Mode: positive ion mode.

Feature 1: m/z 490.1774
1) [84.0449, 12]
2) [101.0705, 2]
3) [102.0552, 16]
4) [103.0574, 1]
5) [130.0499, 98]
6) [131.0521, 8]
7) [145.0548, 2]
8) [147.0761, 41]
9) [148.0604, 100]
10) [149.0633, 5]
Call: Likely magnesium adduct ion: MgC17H30N4O11+. Confidence 0.56. Retention time: 0.3 min.

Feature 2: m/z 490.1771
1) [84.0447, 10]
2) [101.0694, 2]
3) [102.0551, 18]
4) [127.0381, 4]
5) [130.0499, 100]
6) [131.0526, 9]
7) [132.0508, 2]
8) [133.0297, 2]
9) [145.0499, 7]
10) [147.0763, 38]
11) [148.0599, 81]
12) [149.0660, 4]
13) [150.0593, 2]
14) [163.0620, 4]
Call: Likely magnesium adduct ion: MgC17H30N4O11+. Confidence 0.56. Retention time: 0.4 min.

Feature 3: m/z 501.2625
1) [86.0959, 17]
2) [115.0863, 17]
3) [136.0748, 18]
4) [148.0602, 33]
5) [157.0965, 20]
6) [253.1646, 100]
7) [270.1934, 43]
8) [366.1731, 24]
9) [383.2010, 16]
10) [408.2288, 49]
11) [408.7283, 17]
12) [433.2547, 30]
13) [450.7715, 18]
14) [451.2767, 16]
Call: By mass alone: 115.0863 C5H11N2O+, 86.0959 C5H12N+. Commonly read as 86.0959 (leucine or isoleucine immonium), though other structures fit. Retention time: 2.8 min.

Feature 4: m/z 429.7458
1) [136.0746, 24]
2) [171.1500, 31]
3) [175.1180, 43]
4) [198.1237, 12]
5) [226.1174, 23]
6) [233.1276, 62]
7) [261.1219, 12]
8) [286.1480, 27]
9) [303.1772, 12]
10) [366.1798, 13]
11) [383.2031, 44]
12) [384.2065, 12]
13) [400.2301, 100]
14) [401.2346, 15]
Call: By mass alone: 171.1500 C9H19N2O+. Retention time: 2.6 min.

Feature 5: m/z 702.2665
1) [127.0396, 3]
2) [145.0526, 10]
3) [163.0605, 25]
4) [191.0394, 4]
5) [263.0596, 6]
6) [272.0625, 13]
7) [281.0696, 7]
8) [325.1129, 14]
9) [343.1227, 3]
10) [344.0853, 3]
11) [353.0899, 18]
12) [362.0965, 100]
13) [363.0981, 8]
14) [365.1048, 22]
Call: Unassigned. Retention time: 0.7 min.

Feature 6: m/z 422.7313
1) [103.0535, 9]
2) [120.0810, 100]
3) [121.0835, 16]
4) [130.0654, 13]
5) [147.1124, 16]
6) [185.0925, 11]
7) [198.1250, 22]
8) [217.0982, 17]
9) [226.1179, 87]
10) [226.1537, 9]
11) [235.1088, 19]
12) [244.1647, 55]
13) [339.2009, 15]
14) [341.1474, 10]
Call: By mass alone: 147.1124 C6H15N2O2+, 130.0654 C9H8N+, 120.0810 C8H10N+, 103.0535 C8H7+. Commonly read as 120.0810 (phenylalanine immonium), though other structures fit. Retention time: 3.0 min.

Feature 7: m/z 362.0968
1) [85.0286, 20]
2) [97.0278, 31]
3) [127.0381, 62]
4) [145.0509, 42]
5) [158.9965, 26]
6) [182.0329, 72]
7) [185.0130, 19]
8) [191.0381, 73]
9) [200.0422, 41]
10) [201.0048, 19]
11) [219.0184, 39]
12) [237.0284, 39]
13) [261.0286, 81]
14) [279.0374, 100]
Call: Neutral losses: C6H12O6 to 182.0329. By mass alone: 85.0286 C4H5O2+. Retention time: 0.4 min.

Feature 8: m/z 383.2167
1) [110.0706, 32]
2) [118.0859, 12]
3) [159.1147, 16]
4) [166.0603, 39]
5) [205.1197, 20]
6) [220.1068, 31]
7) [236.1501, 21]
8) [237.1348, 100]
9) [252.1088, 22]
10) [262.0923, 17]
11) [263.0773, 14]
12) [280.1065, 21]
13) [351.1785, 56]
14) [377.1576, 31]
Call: By mass alone: 118.0859 C5H12NO2+, 110.0706 C5H8N3+. Commonly read as 110.0706 (histidine immonium), though other structures fit. Retention time: 2.9 min.

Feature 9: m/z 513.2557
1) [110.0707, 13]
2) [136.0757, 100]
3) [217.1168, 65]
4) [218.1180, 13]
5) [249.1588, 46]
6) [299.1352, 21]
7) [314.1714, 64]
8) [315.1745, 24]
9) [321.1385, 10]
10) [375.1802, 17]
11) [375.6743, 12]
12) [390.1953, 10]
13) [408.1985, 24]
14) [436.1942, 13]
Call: By mass alone: 136.0757 C8H10NO+, 110.0707 C5H8N3+. Commonly read as 136.0757 (tyrosine immonium), though other structures fit. Retention time: 2.6 min.

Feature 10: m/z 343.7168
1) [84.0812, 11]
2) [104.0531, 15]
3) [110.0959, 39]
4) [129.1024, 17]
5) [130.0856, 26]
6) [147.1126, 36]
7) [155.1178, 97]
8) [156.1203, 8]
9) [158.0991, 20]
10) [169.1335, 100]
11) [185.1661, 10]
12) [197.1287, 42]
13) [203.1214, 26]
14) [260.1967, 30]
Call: By mass alone: 129.1024 C6H13N2O+, 110.0959 C7H12N+, 84.0812 C5H10N+. Retention time: 3.0 min.

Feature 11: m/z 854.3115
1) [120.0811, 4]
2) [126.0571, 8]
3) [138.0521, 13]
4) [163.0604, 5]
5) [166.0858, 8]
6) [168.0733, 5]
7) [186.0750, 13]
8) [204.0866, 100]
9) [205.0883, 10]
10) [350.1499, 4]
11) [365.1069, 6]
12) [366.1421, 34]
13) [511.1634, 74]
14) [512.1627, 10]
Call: Likely Glycan LNFP I, CC(=O)NC1C(OC2C(O)C(CO)OC(OC3C(CO)OC(O)C(O)C3O)C2O)OC(CO)C(O)C1OC1OC(CO)C(O)C(O)C1OC1OC(C)C(O)C(O)C1O or a close isomer (C32H55NO25, [M+H]+). This scan alone may not settle the call. Confidence 0.88. Retention time: 0.6 min.
Ranked candidates for C32H55NO25 [M+H]+: CC(=O)NC1C(OC2C(CO)OC(OC3C(CO)OC(O)C(O)C3O)C(O)C2O)OC(CO)C(OC2OC(CO)C(O)C(O)C2O)C1OC1OC(C)C(O)C(O)C1O: 4%; Glycan LNFP III, CC(=O)NC1C(OC2C(O)C(CO)OC(OC3C(CO)OC(O)C(O)C3O)C2O)OC(CO)C(OC2OC(CO)C(O)C(O)C2O)C1OC1OC(C)C(O)C(O)C1O: 4%; Glycan LNFP I, CC(=O)NC1C(OC2C(O)C(CO)OC(OC3C(CO)OC(O)C(O)C3O)C2O)OC(CO)C(O)C1OC1OC(CO)C(O)C(O)C1OC1OC(C)C(O)C(O)C1O: 4%; Lacto-N-fucopentaose-2, CC(=O)NC1C(OC2C(O)C(CO)OC(OC(C(O)CO)C(O)C(O)C=O)C2O)OC(CO)C(OC2OC(C)C(O)C(O)C2O)C1OC1OC(CO)C(O)C(O)C1O: 4%; CC(=O)NC1C(OC2C(O)C(CO)OC(OC3C(CO)OC(O)C(O)C3O)C2O)OC(CO)C(OC2OC(C)C(O)C(O)C2O)C1OC1OC(CO)C(O)C(O)C1O: 3%; something else: 81%
Peaks: m/z 512.1627 C19H30NO15+; m/z 511.1634 C20H31O15+; m/z 366.1421 C29H18+•; m/z 365.1069 C14H21O11+; m/z 204.0866 C8H14NO5+; m/z 166.0858 C9H12NO2+; m/z 163.0604 C6H11O5+; m/z 120.0811 C8H10N+

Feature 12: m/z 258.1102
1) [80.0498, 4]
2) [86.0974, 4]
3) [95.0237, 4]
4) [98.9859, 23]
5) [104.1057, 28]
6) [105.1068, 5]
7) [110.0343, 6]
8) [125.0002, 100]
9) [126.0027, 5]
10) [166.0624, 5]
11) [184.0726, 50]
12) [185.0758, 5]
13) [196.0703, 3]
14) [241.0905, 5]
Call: Composition C8H21NO6P+; not identified further. This scan alone may not settle the call. Confidence 0.98. Retention time: 0.4 min.
Peaks: m/z 184.0726 C5H15NO4P+; m/z 166.0624 C5H13NO3P+; m/z 125.0002 C2H6O4P+

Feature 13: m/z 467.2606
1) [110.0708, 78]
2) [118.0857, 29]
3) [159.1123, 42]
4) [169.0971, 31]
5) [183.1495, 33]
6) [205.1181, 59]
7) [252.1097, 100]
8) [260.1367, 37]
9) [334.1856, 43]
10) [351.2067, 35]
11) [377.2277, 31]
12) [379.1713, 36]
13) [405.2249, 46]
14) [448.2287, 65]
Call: By mass alone: 118.0857 C5H12NO2+, 110.0708 C5H8N3+. Commonly read as 110.0708 (histidine immonium), though other structures fit. Retention time: 3.0 min.

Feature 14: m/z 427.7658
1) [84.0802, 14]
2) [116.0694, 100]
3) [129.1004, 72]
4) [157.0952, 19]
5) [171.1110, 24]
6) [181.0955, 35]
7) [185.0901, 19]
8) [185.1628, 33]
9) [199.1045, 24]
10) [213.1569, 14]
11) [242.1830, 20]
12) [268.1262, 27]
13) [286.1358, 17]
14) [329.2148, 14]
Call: By mass alone: 84.0802 C5H10N+. Retention time: 3.1 min.

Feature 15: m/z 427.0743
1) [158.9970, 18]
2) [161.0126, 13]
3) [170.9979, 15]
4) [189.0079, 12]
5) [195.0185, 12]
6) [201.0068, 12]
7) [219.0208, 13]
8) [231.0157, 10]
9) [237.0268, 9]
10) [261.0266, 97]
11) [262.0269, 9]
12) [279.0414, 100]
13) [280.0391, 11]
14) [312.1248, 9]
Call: Candidate ion formulas, none certain: C16H19N4O6S2+ (score 0.26, explains 93%). Retention time: 0.6 min.

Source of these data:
Source: Homo sapiens
Mass spectrometer: maXis
Study design: Untargeted LC-MS/MS metabolomics of human breast milk samples from healthy donors, extracted with methanol-water and run in plates alongside solvent blanks. The deposit is a sample collection without an intervention or group comparison.
Run details: extract: methanol-water (4:1); clinical group: healthy; method: positive ESI, C18 RP-UPLC, maXis Impact, 5 uL injection; material: breast milk
MassIVE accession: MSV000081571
